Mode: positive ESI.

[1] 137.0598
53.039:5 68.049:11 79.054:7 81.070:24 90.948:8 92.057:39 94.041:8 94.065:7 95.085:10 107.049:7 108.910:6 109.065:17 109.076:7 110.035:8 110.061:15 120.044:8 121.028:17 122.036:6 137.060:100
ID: Ion formula C8H9O2+; adduct and structure open. May be an in-source fragment. RT 86 s.

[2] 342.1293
53.994:3 70.065:47[C4H8N+] 84.044:12[C4H6NO+] 88.039:7[C3H6NO2+] 96.871:4 116.071:100[C5H10NO2+] 129.914:4 181.060:8[C8H9N2O3+ (C6H11NO4 lost)] 199.071:5[C8H11N2O4+ (C6H9NO3 lost)] 227.067:5 237.151:5 299.852:4 313.705:4
ID: Likely formula C14H19N3O7 ([M+H]+, ion C14H20N3O7+). (p = 0.90). RT 125 s.
Possible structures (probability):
  21% O=C(O)CC(NC(=O)C1CCC(=O)N1)C(=O)N1CCCC1C(=O)O as [M+H]+ (in silico)
  3% Glu-Asp-Pro, NC(CCC(=O)O)C(=O)NC(CC(=O)O)C(=O)N1CCCC1C(=O)O as [M+H-H2O]+
  76% none of these

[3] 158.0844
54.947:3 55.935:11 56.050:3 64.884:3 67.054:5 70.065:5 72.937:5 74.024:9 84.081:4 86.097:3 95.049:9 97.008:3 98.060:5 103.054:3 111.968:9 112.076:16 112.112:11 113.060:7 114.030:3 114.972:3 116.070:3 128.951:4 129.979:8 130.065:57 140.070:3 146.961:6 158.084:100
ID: Fragments with one fitting formula: 130.065 C9H8N+. Often a marker: 130.065 (indole methylene); isomers are possible. Formula: undetermined. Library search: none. RT 159 s.

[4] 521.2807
63.976:5 70.065:100[C4H8N+] 72.081:28[C4H10N+] 74.060:9[C3H8NO+] 74.889:8 84.044:40[C4H6NO+] 84.081:38[C5H10N+] 86.096:97[C5H12N+] 91.063:8 98.060:8[C5H8NO+] 110.071:14[C5H8N3+] 115.086:8[C5H11N2O+] 120.080:7[C8H10N+] 129.102:23[C6H13N2O+] 130.050:17[C5H8NO3+] 132.102:35[C6H14NO2+] 143.032:7 232.959:8 244.120:12[C14H16N2O2+•] 261.144:53[C11H21N2O5+]
ID: Likely formula C11H20N2O5 ([2M+H]+, ion C22H41N4O10+). This ion alone may not settle the call. (p = 0.84). RT 198 s.

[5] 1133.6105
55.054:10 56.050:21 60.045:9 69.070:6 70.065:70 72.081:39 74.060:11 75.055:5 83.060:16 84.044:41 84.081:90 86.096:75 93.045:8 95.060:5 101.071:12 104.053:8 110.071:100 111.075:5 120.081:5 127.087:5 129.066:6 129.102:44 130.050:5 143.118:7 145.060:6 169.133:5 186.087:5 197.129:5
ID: Fragments with one fitting formula: 169.133 C9H17N2O+, 145.060 C5H9N2O3+, 143.118 C7H15N2O+, 129.102 C6H13N2O+, 129.066 C5H9N2O2+, 110.071 C5H8N3+, 101.071 C4H9N2O+, 95.060 C5H7N2+, 93.045 C5H5N2+, 86.096 C5H12N+, 84.081 C5H10N+, 84.044 C4H6NO+, 83.060 C4H7N2+, 74.060 C3H8NO+, 72.081 C4H10N+, 70.065 C4H8N+, 69.070 C5H9+, 60.045 C2H6NO+, 56.050 C3H6N+, 55.054 C4H7+. Often a marker: 110.071 (histidine immonium), 86.096 (leucine or isoleucine immonium), 84.081 (lysine or pipecolate immonium); isomers are possible. Formula: undetermined. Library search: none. RT 252 s.

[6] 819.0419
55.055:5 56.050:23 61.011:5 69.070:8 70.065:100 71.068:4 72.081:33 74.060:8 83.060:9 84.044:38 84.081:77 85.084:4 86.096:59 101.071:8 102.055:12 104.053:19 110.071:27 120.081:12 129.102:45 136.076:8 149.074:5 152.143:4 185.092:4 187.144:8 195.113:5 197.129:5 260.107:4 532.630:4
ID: Fragments with one fitting formula: 136.076 C8H10NO+, 129.102 C6H13N2O+, 120.081 C8H10N+, 110.071 C5H8N3+, 102.055 C4H8NO2+, 101.071 C4H9N2O+, 86.096 C5H12N+, 84.081 C5H10N+, 84.044 C4H6NO+, 83.060 C4H7N2+, 74.060 C3H8NO+, 72.081 C4H10N+, 70.065 C4H8N+, 69.070 C5H9+, 56.050 C3H6N+, 55.055 C4H7+. Often a marker: 110.071 (histidine immonium), 86.096 (leucine or isoleucine immonium), 84.081 (lysine or pipecolate immonium); isomers are possible. Formula: undetermined. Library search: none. RT 262 s.

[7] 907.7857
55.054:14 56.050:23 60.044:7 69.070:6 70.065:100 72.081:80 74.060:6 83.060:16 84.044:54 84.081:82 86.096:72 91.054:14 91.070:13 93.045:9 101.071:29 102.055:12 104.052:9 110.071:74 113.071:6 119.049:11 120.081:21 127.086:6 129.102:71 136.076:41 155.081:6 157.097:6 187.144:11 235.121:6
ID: Fragments with one fitting formula: 157.097 C7H13N2O2+, 136.076 C8H10NO+, 129.102 C6H13N2O+, 127.086 C6H11N2O+, 120.081 C8H10N+, 113.071 C5H9N2O+, 110.071 C5H8N3+, 102.055 C4H8NO2+, 101.071 C4H9N2O+, 93.045 C5H5N2+, 91.054 C7H7+, 86.096 C5H12N+, 84.081 C5H10N+, 84.044 C4H6NO+, 83.060 C4H7N2+, 74.060 C3H8NO+, 72.081 C4H10N+, 70.065 C4H8N+, 69.070 C5H9+, 60.044 C2H6NO+, 56.050 C3H6N+, 55.054 C4H7+. Often a marker: 136.076 (tyrosine immonium), 120.081 (phenylalanine immonium), 110.071 (histidine immonium); isomers are possible. Formula: undetermined. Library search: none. RT 270 s.

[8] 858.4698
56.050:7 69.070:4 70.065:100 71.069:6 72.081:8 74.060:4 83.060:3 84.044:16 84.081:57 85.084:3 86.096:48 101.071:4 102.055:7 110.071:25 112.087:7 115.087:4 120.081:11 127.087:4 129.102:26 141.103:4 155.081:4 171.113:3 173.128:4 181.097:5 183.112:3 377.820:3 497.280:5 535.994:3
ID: Fragments with one fitting formula: 129.102 C6H13N2O+, 120.081 C8H10N+, 112.087 C5H10N3+, 110.071 C5H8N3+, 102.055 C4H8NO2+, 86.096 C5H12N+, 84.081 C5H10N+, 84.044 C4H6NO+, 72.081 C4H10N+, 70.065 C4H8N+, 56.050 C3H6N+. Often a marker: 110.071 (histidine immonium), 86.096 (leucine or isoleucine immonium), 84.081 (lysine or pipecolate immonium); isomers are possible. Formula: undetermined. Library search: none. RT 270 s.

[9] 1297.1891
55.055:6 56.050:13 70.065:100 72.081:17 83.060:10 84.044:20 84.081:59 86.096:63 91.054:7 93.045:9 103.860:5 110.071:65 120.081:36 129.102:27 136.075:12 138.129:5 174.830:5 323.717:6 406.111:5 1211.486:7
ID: Fragments with one fitting formula: 136.075 C8H10NO+, 129.102 C6H13N2O+, 120.081 C8H10N+, 110.071 C5H8N3+, 93.045 C5H5N2+, 91.054 C7H7+, 86.096 C5H12N+, 84.081 C5H10N+, 84.044 C4H6NO+, 83.060 C4H7N2+, 72.081 C4H10N+, 70.065 C4H8N+, 56.050 C3H6N+, 55.055 C4H7+. Often a marker: 120.081 (phenylalanine immonium), 110.071 (histidine immonium), 86.096 (leucine or isoleucine immonium); isomers are possible. Formula: undetermined. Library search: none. RT 284 s.

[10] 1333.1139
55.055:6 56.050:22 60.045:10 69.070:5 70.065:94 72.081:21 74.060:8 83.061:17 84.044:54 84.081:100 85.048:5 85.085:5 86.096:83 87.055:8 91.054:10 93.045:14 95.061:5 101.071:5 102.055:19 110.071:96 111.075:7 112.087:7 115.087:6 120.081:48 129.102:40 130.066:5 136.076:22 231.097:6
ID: Fragments with one fitting formula: 136.076 C8H10NO+, 129.102 C6H13N2O+, 120.081 C8H10N+, 115.087 C5H11N2O+, 112.087 C5H10N3+, 110.071 C5H8N3+, 102.055 C4H8NO2+, 101.071 C4H9N2O+, 95.061 C5H7N2+, 93.045 C5H5N2+, 91.054 C7H7+, 87.055 C3H7N2O+, 86.096 C5H12N+, 84.081 C5H10N+, 84.044 C4H6NO+, 83.061 C4H7N2+, 74.060 C3H8NO+, 72.081 C4H10N+, 70.065 C4H8N+, 60.045 C2H6NO+, 56.050 C3H6N+, 55.055 C4H7+. Often a marker: 136.076 (tyrosine immonium), 120.081 (phenylalanine immonium), 110.071 (histidine immonium); isomers are possible. Formula: undetermined. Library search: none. RT 286 s.

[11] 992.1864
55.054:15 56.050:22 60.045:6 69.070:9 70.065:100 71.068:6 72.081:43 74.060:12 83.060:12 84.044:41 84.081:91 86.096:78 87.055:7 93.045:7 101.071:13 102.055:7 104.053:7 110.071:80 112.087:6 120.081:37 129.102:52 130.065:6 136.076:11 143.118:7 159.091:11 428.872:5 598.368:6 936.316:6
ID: Fragments with one fitting formula: 159.091 C10H11N2+, 143.118 C7H15N2O+, 136.076 C8H10NO+, 130.065 C9H8N+, 129.102 C6H13N2O+, 120.081 C8H10N+, 112.087 C5H10N3+, 110.071 C5H8N3+, 102.055 C4H8NO2+, 101.071 C4H9N2O+, 93.045 C5H5N2+, 87.055 C3H7N2O+, 86.096 C5H12N+, 84.081 C5H10N+, 84.044 C4H6NO+, 83.060 C4H7N2+, 74.060 C3H8NO+, 72.081 C4H10N+, 70.065 C4H8N+, 69.070 C5H9+, 60.045 C2H6NO+, 56.050 C3H6N+, 55.054 C4H7+. Often a marker: 120.081 (phenylalanine immonium), 110.071 (histidine immonium), 86.096 (leucine or isoleucine immonium); isomers are possible. Formula: undetermined. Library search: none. RT 288 s.

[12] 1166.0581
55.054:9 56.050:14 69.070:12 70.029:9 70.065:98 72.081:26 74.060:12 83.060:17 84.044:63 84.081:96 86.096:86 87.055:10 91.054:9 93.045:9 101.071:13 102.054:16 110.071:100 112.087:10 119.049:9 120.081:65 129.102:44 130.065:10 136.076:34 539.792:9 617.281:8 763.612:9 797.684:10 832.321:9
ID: Fragments with one fitting formula: 136.076 C8H10NO+, 130.065 C9H8N+, 129.102 C6H13N2O+, 120.081 C8H10N+, 112.087 C5H10N3+, 110.071 C5H8N3+, 102.054 C4H8NO2+, 101.071 C4H9N2O+, 93.045 C5H5N2+, 91.054 C7H7+, 87.055 C3H7N2O+, 86.096 C5H12N+, 84.081 C5H10N+, 84.044 C4H6NO+, 83.060 C4H7N2+, 74.060 C3H8NO+, 72.081 C4H10N+, 70.065 C4H8N+, 70.029 C3H4NO+, 69.070 C5H9+, 56.050 C3H6N+, 55.054 C4H7+. Often a marker: 136.076 (tyrosine immonium), 120.081 (phenylalanine immonium), 110.071 (histidine immonium); isomers are possible. Formula: undetermined. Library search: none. RT 289 s.

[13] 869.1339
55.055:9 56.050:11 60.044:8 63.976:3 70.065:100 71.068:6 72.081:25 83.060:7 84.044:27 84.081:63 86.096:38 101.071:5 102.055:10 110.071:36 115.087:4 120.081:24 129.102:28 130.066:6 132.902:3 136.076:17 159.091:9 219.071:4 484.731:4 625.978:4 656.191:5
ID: Fragments with one fitting formula: 159.091 C10H11N2+, 136.076 C8H10NO+, 129.102 C6H13N2O+, 120.081 C8H10N+, 110.071 C5H8N3+, 102.055 C4H8NO2+, 101.071 C4H9N2O+, 86.096 C5H12N+, 84.081 C5H10N+, 84.044 C4H6NO+, 83.060 C4H7N2+, 72.081 C4H10N+, 70.065 C4H8N+, 60.044 C2H6NO+, 56.050 C3H6N+, 55.055 C4H7+. Often a marker: 136.076 (tyrosine immonium), 120.081 (phenylalanine immonium), 110.071 (histidine immonium); isomers are possible. Formula: undetermined. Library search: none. RT 289 s.

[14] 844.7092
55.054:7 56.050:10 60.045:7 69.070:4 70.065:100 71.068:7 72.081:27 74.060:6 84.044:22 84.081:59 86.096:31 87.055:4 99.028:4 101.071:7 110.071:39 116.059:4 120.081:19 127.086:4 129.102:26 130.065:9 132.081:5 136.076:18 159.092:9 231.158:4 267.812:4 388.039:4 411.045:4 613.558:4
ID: Fragments with one fitting formula: 159.092 C10H11N2+, 136.076 C8H10NO+, 130.065 C9H8N+, 129.102 C6H13N2O+, 120.081 C8H10N+, 110.071 C5H8N3+, 101.071 C4H9N2O+, 86.096 C5H12N+, 84.081 C5H10N+, 84.044 C4H6NO+, 74.060 C3H8NO+, 72.081 C4H10N+, 70.065 C4H8N+, 60.045 C2H6NO+, 56.050 C3H6N+, 55.054 C4H7+. Often a marker: 136.076 (tyrosine immonium), 120.081 (phenylalanine immonium), 110.071 (histidine immonium); isomers are possible. Formula: undetermined. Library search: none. RT 291 s.

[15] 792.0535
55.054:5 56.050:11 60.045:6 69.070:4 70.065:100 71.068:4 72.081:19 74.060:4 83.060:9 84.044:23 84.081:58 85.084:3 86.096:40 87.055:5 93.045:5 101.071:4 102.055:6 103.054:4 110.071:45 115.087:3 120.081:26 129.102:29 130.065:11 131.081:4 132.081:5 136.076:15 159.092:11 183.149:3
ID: Fragments with one fitting formula: 159.092 C10H11N2+, 136.076 C8H10NO+, 130.065 C9H8N+, 129.102 C6H13N2O+, 120.081 C8H10N+, 110.071 C5H8N3+, 102.055 C4H8NO2+, 93.045 C5H5N2+, 86.096 C5H12N+, 84.081 C5H10N+, 84.044 C4H6NO+, 83.060 C4H7N2+, 72.081 C4H10N+, 70.065 C4H8N+, 60.045 C2H6NO+, 56.050 C3H6N+, 55.054 C4H7+. Often a marker: 120.081 (phenylalanine immonium), 110.071 (histidine immonium), 86.096 (leucine or isoleucine immonium); isomers are possible. Formula: undetermined. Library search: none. RT 292 s.

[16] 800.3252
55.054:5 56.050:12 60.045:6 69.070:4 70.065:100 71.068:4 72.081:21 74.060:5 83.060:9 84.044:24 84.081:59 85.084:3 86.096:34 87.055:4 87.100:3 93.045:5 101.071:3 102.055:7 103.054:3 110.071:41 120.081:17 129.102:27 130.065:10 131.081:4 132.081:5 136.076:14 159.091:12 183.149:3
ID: Fragments with one fitting formula: 159.091 C10H11N2+, 136.076 C8H10NO+, 132.081 C9H10N+, 130.065 C9H8N+, 129.102 C6H13N2O+, 120.081 C8H10N+, 110.071 C5H8N3+, 102.055 C4H8NO2+, 93.045 C5H5N2+, 86.096 C5H12N+, 84.081 C5H10N+, 84.044 C4H6NO+, 83.060 C4H7N2+, 72.081 C4H10N+, 70.065 C4H8N+, 60.045 C2H6NO+, 56.050 C3H6N+. Often a marker: 120.081 (phenylalanine immonium), 110.071 (histidine immonium), 86.096 (leucine or isoleucine immonium); isomers are possible. Formula: undetermined. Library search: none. RT 292 s.

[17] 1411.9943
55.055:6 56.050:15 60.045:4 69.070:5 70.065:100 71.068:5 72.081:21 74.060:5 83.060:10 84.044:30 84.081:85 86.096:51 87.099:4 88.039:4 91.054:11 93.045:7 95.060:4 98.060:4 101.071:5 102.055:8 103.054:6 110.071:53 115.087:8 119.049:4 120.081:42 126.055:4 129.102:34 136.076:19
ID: Fragments with one fitting formula: 136.076 C8H10NO+, 129.102 C6H13N2O+, 120.081 C8H10N+, 115.087 C5H11N2O+, 110.071 C5H8N3+, 103.054 C8H7+, 102.055 C4H8NO2+, 101.071 C4H9N2O+, 93.045 C5H5N2+, 91.054 C7H7+, 86.096 C5H12N+, 84.081 C5H10N+, 84.044 C4H6NO+, 83.060 C4H7N2+, 74.060 C3H8NO+, 72.081 C4H10N+, 70.065 C4H8N+, 69.070 C5H9+, 56.050 C3H6N+, 55.055 C4H7+. Often a marker: 136.076 (tyrosine immonium), 120.081 (phenylalanine immonium), 110.071 (histidine immonium); isomers are possible. Formula: undetermined. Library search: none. RT 296 s.

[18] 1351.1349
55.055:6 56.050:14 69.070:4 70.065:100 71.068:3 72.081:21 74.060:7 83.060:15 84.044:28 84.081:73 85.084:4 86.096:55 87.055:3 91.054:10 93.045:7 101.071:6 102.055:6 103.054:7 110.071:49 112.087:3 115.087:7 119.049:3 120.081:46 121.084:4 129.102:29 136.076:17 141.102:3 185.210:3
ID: Fragments with one fitting formula: 136.076 C8H10NO+, 129.102 C6H13N2O+, 120.081 C8H10N+, 115.087 C5H11N2O+, 110.071 C5H8N3+, 103.054 C8H7+, 102.055 C4H8NO2+, 101.071 C4H9N2O+, 93.045 C5H5N2+, 91.054 C7H7+, 86.096 C5H12N+, 84.081 C5H10N+, 84.044 C4H6NO+, 83.060 C4H7N2+, 74.060 C3H8NO+, 72.081 C4H10N+, 70.065 C4H8N+, 56.050 C3H6N+, 55.055 C4H7+. Often a marker: 136.076 (tyrosine immonium), 120.081 (phenylalanine immonium), 110.071 (histidine immonium); isomers are possible. Formula: undetermined. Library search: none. RT 296 s.

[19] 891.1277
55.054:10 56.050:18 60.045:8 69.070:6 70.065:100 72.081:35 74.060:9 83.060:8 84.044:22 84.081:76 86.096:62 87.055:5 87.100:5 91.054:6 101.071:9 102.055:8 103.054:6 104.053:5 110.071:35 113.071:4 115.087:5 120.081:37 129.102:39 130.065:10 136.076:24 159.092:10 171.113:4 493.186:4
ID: Fragments with one fitting formula: 159.092 C10H11N2+, 136.076 C8H10NO+, 130.065 C9H8N+, 129.102 C6H13N2O+, 120.081 C8H10N+, 110.071 C5H8N3+, 103.054 C8H7+, 102.055 C4H8NO2+, 101.071 C4H9N2O+, 91.054 C7H7+, 86.096 C5H12N+, 84.081 C5H10N+, 84.044 C4H6NO+, 83.060 C4H7N2+, 74.060 C3H8NO+, 72.081 C4H10N+, 70.065 C4H8N+, 69.070 C5H9+, 60.045 C2H6NO+, 56.050 C3H6N+, 55.054 C4H7+. Often a marker: 136.076 (tyrosine immonium), 120.081 (phenylalanine immonium), 110.071 (histidine immonium); isomers are possible. Formula: undetermined. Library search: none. RT 297 s.

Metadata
Source: Mus musculus
Mass spectrometer: Q Exactive
Extract: 70% methanol
Material: ileum
Title: BAAT knockout mouse metabolome
Repository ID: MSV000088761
